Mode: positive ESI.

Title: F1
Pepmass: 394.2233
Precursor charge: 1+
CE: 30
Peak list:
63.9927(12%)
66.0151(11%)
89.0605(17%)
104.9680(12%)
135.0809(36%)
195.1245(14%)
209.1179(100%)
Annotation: Likely Bisphenol A bis(2,3-dihydroxypropyl) ether, CC(C)(c1ccc(OCC(O)CO)cc1)c1ccc(OCC(O)CO)cc1 or a close isomer (C21H28O6, [M+NH4]+). Class: Benzene and substituted derivatives. tR 103 s.
Structure candidates for C21H28O6 [M+NH4]+, most likely first: Bisphenol A bis(2,3-dihydroxypropyl) ether, CC(C)(c1ccc(OCC(O)CO)cc1)c1ccc(OCC(O)CO)cc1 (0.45); none of these (0.55)

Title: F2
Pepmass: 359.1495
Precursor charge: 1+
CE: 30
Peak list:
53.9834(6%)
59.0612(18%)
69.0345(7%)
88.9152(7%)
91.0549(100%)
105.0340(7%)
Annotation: C20H23O6+; most likely C20H22O6 as [M+H]+. No structure assigned. tR 99 s.
Structure candidates for C20H22O6 [M+H]+, most likely first: OCC(O)C1OC(c2ccccc2)OC2COC(c3ccccc3)OC21 (0.30); OC1COC(c2ccccc2)OC2COC(c3ccccc3)OC2C1O (0.04); OCC1OC(c2ccccc2)OC2C(CO)OC(c3ccccc3)OC12 (0.03); OCC1OC(c2ccccc2)OC1C1OC(c2ccccc2)OC1CO (0.03); OCC1OC(c2ccccc2)OC(C2COC(c3ccccc3)O2)C1O (0.03); none of these (0.57)

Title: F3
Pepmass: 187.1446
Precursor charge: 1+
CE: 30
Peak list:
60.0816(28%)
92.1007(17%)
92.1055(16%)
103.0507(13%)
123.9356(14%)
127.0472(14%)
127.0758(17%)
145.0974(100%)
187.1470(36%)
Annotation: Best ion formula, uncertain: C9H19N2O2+. This scan alone may not settle the call. The spectrum may be mixed. tR 104 s.

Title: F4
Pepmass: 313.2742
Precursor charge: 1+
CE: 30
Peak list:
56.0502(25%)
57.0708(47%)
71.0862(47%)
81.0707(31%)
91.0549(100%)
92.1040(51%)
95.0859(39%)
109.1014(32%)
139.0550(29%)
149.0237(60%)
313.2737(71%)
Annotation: A weak lead: MG 16:0, C19H38O4, [M+H-H2O]+. The spectrum may be mixed. tR 109 s.

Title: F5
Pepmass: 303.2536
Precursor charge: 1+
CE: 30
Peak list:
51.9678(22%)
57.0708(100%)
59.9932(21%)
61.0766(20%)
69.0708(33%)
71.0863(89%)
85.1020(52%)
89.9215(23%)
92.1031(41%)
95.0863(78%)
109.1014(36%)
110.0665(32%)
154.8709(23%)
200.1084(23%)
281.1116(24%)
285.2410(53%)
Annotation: C17H35O4+; most likely C17H34O4 as [M+H]+. No structure assigned. This scan alone may not settle the call. tR 105 s.

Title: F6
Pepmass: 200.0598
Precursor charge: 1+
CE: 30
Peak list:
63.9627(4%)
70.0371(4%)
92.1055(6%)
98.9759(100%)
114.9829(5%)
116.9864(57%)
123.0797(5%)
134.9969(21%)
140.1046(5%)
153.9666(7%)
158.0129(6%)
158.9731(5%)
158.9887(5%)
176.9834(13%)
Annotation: Reads as calcium adduct ion (CaC7H14NO3+). tR 99 s.

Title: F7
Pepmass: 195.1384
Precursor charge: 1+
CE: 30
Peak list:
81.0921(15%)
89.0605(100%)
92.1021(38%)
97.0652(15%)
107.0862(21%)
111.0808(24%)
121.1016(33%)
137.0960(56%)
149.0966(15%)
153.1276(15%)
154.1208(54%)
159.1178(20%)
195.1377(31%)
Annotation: Fragment formulas: 159.1178 C12H15+, 137.0960 C9H13O+, 121.1016 C9H13+, 111.0808 C7H11O+, 107.0862 C8H11+, 97.0652 C6H9O+. C12H19O2+; most likely C12H18O2 as [M+H]+. No structure assigned. The spectrum may be mixed. tR 106 s.
Structure candidates for C12H18O2 [M+H]+, most likely first: C=C(C)C1CC=C(C)C(OC(C)=O)C1 (0.22); none of these (0.78)

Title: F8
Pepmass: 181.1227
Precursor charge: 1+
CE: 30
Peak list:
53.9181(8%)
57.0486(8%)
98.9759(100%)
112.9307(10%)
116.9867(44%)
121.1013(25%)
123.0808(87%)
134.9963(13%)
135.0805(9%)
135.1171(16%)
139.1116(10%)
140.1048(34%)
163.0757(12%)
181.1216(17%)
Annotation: Composition C11H17O2+; not identified further. This scan alone may not settle the call. Much of the strong signal is not assigned to this ion. The spectrum may be mixed. tR 107 s.

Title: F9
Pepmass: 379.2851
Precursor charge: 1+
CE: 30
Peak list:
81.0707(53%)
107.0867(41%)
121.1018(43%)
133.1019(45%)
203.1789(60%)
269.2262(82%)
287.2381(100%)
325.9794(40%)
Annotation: A weak lead: MG 20:4, C23H38O4, [M+H]+. This scan alone may not settle the call. tR 105 s.

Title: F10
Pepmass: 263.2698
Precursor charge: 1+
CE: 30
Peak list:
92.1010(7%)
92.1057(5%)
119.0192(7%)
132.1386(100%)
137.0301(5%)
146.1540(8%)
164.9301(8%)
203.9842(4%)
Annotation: Best ion formula, uncertain: C14H35N2O2+. This scan alone may not settle the call. tR 105 s.

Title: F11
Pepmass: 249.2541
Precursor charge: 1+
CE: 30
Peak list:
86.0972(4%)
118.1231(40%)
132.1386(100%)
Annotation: Fragments with one fitting formula: 132.1386 C7H18NO+, 118.1231 C6H16NO+. tR 107 s.

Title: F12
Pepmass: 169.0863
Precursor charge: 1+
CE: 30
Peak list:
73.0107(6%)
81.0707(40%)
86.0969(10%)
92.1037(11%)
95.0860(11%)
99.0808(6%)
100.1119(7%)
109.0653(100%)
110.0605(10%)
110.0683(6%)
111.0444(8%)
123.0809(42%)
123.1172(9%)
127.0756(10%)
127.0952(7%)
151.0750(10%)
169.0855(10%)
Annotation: Mass differences fit CH2O2 to 123.0809, C2H4O2 to 109.0653, C2H2O3 to 95.0860. Fragments with one fitting formula: 110.0605 C6H8NO+, 109.0653 C7H9O+, 99.0808 C6H11O+, 95.0860 C7H11+, 81.0707 C6H9+. tR 110 s.

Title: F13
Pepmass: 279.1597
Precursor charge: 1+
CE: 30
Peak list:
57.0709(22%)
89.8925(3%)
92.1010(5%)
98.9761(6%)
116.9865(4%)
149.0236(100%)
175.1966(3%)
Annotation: Tentatively MEHP, CCCCC(CC)COC(=O)c1ccccc1C(=O)O (C16H22O4, [M+H]+). Class: Benzene and substituted derivatives. tR 107 s.
Structure candidates for C16H22O4 [M+H]+, most likely first: MEHP, CCCCC(CC)COC(=O)c1ccccc1C(=O)O (0.54); Dibutyl phthalate, CCCCOC(=O)c1ccccc1C(=O)OCCCC (0.08); Octyl hydrogen phthalate, CCCCCCCCOC(=O)c1ccccc1C(=O)O (0.06); Diisobutyl phthalate, CC(C)COC(=O)c1ccccc1C(=O)OCC(C)C (0.04); none of these (0.28)

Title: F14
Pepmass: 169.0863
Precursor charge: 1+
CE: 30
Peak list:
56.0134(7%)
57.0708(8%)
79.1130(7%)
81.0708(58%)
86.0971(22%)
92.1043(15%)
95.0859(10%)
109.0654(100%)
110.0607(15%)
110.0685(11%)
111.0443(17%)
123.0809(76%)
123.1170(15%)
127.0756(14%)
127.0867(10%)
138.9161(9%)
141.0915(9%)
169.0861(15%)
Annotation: Mass differences fit C2H2O to 127.0756, CH2O2 to 123.0809, C2H4O2 to 109.0654, C2H2O3 to 95.0859. Fragments with one fitting formula: 123.0809 C8H11O+, 110.0607 C6H8NO+, 109.0654 C7H9O+, 95.0859 C7H11+, 81.0708 C6H9+, 57.0708 C4H9+. tR 101 s.

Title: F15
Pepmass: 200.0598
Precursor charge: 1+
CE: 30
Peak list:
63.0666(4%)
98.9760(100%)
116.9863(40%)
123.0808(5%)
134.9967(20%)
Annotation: Reads as calcium adduct ion (CaC7H14NO3+). tR 108 s.

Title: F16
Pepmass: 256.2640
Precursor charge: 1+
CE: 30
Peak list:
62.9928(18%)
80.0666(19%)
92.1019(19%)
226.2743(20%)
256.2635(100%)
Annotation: Best ion formula, uncertain: C16H34NO+. tR 106 s.

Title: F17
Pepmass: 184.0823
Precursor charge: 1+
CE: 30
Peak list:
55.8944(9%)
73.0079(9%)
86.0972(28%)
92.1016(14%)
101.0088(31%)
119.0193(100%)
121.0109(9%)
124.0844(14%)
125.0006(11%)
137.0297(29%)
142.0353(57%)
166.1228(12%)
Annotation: Mass differences fit C3H6 to 142.0353. tR 103 s.

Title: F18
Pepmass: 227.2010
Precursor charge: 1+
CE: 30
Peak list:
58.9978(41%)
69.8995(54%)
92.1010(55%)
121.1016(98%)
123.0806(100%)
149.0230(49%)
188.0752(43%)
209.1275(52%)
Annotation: Fragment formulas: 123.0806 C8H11O+, 121.1016 C9H13+. Best ion formula, uncertain: C14H27O2+. Much of the strong signal is not assigned to this ion. The spectrum may be mixed. tR 103 s.

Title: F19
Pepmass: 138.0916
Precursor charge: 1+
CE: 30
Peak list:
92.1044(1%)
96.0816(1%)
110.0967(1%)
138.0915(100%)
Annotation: Composition C8H12NO+; not identified further. This scan alone may not settle the call. tR 110 s.

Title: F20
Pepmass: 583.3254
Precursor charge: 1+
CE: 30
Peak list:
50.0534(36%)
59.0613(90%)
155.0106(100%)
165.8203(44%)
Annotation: Best ion formula, uncertain: C27H52O11P+. This scan alone may not settle the call. Much of the strong signal is not assigned to this ion. tR 99 s.

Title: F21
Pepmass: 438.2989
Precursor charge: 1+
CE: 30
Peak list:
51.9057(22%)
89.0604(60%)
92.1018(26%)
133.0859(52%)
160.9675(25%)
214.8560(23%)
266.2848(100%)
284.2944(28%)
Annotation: Probably LPE O-16:1, C21H44NO6P, as [M+H]+. This scan alone may not settle the call. tR 108 s.

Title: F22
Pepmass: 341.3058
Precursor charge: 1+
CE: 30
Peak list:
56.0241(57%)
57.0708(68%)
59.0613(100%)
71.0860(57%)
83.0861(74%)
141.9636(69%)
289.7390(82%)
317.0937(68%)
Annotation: Best ion formula, uncertain: C21H41O3+. This scan alone may not settle the call. Much of the strong signal is not assigned to this ion. The spectrum may be mixed. tR 104 s.

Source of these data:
Organism or sample type: Homo sapiens
Mass spectrometer: Thermo Q Exactive Orbitrap
Strain: A375
Extract: methanol
Material: melanoma cells
Method: positive ion mode, C18 reversed phase
Sample: chromatography: Reversed phase; Phenomenex Kinetex C18 (30 x 2.1mm,1.7 um)
Dataset: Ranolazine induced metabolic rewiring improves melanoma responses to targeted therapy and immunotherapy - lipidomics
